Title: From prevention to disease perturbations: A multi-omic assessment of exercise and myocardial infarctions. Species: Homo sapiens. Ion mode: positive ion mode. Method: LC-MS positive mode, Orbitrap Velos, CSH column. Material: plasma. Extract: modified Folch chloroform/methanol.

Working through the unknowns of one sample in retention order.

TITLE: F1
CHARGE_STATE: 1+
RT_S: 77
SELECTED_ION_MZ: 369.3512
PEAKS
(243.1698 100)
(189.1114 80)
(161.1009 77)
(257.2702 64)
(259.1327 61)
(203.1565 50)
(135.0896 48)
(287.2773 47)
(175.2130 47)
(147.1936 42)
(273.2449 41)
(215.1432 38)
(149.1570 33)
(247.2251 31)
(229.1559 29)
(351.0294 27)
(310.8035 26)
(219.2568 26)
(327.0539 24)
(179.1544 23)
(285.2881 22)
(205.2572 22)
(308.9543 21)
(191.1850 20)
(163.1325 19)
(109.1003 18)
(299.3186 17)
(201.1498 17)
Ion formula C27H45+; adduct and structure open. A better scan would help confirm this. Much of the strong signal is not assigned to this ion.

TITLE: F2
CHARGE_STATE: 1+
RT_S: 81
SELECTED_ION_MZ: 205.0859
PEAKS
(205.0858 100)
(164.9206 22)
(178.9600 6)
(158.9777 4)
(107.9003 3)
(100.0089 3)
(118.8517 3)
Ion formula probably C12H13O3+. A better scan would help confirm this.

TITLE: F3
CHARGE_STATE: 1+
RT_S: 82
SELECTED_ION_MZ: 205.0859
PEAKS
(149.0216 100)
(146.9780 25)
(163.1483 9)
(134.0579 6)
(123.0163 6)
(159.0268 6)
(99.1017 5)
Ion formula probably C12H13O3+. A better scan would help confirm this. Much of the strong signal is not assigned to this ion.

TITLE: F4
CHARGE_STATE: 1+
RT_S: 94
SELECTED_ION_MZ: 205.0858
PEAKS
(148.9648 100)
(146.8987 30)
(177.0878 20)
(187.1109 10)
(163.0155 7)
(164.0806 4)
Ion formula probably C12H13O3+. A better scan would help confirm this. Much of the strong signal is not assigned to this ion.

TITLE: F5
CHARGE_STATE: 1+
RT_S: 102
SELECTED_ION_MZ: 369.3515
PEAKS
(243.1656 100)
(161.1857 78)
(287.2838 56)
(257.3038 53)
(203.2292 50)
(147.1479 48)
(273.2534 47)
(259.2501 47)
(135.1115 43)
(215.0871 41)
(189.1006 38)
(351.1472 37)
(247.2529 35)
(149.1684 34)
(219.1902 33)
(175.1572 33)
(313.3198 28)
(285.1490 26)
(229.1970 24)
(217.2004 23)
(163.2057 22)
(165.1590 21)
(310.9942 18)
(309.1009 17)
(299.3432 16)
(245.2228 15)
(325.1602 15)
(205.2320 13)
Ion formula C27H45+; adduct and structure open. A better scan would help confirm this. Much of the strong signal is not assigned to this ion.

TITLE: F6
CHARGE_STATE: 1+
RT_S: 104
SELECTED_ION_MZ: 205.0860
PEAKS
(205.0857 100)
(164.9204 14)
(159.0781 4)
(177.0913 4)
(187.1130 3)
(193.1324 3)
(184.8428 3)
Ion formula probably C12H13O3+. A better scan would help confirm this.

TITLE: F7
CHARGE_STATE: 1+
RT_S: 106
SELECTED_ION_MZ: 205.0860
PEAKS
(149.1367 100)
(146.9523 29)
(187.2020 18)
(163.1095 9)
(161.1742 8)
Ion formula probably C12H13O3+. A better scan would help confirm this. Much of the strong signal is not assigned to this ion.

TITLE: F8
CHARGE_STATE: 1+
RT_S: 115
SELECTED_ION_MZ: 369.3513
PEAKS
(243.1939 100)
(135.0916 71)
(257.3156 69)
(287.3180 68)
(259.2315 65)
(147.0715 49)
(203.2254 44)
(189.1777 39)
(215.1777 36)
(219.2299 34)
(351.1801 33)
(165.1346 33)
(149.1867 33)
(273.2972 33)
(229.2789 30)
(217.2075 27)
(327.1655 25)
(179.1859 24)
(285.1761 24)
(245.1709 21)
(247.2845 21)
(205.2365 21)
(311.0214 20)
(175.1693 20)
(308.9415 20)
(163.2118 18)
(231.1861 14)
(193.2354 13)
Ion formula probably C27H45+. A better scan would help confirm this. Much of the strong signal is not assigned to this ion.

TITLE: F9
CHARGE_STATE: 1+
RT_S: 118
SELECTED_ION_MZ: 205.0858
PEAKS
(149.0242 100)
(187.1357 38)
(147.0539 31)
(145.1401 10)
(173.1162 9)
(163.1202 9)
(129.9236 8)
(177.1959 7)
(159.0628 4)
Ion formula probably C12H13O3+. A better scan would help confirm this.

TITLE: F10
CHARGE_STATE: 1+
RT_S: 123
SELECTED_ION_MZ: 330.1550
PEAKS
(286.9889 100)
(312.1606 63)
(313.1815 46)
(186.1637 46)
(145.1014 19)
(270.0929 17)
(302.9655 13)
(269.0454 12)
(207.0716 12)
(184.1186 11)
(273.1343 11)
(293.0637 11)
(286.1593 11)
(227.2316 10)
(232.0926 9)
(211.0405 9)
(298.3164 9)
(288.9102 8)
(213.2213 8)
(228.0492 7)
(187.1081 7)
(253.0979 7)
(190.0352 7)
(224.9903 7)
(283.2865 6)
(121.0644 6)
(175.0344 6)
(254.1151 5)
By mass alone: 121.0644 C8H9O+.

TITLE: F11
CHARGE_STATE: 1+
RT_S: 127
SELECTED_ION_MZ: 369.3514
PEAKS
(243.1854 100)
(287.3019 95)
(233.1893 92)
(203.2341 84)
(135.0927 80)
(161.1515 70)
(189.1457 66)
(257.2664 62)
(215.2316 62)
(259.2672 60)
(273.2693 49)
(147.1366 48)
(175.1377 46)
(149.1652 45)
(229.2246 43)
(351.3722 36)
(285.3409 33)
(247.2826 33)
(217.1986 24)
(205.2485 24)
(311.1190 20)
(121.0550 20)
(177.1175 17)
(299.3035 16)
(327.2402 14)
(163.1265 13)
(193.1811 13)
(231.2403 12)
Ion formula C27H45+; adduct and structure open. A better scan would help confirm this. Much of the strong signal is not assigned to this ion.

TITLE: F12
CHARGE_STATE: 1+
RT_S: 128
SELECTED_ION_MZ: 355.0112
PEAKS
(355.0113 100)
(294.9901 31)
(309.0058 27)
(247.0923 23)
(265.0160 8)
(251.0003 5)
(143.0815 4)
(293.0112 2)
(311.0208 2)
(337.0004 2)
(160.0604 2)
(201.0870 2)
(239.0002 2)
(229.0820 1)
Precursor loses CH2O2 to 309.0058, C2H4O2 to 294.9901. By mass alone: 143.0815 C6H11N2O2+.

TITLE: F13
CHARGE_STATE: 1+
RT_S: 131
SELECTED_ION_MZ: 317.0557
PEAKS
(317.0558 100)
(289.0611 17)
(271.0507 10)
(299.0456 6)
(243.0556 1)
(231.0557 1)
Formula candidates: C13H14N2NaO4S+ 0.55. The first would be C13H14N2O4S as [M+Na]+. Precursor loses H2O to 299.0456, CO to 289.0611, CH2O2 to 271.0507.

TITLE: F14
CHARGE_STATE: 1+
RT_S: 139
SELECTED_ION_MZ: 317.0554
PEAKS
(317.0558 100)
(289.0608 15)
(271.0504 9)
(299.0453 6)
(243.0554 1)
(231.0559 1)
Formula candidates: C13H14N2NaO4S+ 0.45. Precursor loses H2O to 299.0453, CO to 289.0608, CH2O2 to 271.0504.

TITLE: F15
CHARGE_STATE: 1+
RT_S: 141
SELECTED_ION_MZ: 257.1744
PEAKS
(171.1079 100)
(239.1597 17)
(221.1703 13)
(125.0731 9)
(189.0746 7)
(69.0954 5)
Ion formula C14H25O4+; adduct and structure open. A better scan would help confirm this. Much of the strong signal is not assigned to this ion.

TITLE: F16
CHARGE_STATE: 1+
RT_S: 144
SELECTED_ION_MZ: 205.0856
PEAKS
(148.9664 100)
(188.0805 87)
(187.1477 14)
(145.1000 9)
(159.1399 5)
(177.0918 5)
Ion formula probably C12H13O3+. A better scan would help confirm this. Much of the strong signal is not assigned to this ion.

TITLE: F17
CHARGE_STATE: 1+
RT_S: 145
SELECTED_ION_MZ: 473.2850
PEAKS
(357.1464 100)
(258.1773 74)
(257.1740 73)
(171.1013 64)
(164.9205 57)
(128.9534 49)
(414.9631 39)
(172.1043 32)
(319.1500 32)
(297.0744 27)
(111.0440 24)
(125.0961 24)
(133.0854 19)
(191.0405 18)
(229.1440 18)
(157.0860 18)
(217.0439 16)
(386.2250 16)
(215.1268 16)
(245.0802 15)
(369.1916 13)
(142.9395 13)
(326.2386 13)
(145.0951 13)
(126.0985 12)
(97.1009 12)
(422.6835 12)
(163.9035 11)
By mass alone: 171.1013 C9H15O3+, 157.0860 C8H13O3+, 125.0961 C8H13O+, 111.0440 C6H7O2+, 97.1009 C7H13+.

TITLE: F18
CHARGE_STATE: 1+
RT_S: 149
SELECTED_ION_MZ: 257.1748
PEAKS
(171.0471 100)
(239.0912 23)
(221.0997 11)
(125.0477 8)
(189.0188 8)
Ion formula C14H25O4+; adduct and structure open. A better scan would help confirm this. Much of the strong signal is not assigned to this ion.

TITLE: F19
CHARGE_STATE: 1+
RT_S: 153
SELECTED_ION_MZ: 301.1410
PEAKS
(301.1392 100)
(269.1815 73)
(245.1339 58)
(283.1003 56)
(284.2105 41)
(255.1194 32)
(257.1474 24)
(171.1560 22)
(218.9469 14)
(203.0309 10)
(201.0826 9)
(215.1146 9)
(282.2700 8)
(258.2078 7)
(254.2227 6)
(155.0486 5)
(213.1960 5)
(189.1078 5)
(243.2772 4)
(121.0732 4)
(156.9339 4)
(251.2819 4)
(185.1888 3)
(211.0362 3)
Ion formula probably C16H22NaO4+. Another ion of the same compound would help confirm this. Much of the strong signal is not assigned to this ion.
